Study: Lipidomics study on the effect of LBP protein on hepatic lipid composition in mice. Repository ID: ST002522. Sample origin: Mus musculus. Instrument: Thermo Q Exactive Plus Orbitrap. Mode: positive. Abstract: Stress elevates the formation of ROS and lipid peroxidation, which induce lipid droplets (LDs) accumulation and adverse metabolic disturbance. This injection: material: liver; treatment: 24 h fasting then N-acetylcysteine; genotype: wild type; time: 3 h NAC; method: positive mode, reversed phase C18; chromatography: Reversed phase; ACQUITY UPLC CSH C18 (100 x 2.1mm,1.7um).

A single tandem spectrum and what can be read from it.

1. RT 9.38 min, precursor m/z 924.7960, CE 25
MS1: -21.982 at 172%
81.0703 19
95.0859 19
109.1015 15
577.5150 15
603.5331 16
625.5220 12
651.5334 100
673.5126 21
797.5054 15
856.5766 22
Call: Assigned ions: 651.5334 C43H71O4+, 95.0859 C7H11+, 81.0703 C6H9+. Ion C59H106NO6+, likely [M+NH4]+ of C59H102O6; structure open. Class: Glycerolipids. Confidence 0.87.
